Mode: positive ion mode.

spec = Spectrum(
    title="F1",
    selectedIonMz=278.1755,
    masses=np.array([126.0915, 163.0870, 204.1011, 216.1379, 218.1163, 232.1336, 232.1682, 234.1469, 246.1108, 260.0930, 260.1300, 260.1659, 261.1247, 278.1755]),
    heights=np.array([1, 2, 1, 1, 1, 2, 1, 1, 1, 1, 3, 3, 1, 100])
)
Tentative composition C16H24NO3+. Eluted at 0.7 min.

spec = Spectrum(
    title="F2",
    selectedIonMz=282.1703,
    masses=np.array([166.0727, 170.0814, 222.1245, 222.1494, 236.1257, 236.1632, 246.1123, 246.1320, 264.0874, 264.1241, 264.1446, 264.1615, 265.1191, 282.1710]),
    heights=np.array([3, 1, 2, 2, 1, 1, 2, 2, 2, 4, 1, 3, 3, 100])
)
The ion is C15H24NO4+. A better scan would help confirm this. Eluted at 0.7 min.

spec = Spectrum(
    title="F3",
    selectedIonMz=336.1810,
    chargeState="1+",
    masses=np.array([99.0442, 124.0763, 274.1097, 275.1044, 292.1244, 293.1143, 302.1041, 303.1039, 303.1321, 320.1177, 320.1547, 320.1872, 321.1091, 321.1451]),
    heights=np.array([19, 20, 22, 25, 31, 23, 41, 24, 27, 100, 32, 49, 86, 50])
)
Likely metal adduct ion. Eluted at 0.7 min.

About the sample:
Source given for the study: environmental samples
Instrument: Q Exactive
Study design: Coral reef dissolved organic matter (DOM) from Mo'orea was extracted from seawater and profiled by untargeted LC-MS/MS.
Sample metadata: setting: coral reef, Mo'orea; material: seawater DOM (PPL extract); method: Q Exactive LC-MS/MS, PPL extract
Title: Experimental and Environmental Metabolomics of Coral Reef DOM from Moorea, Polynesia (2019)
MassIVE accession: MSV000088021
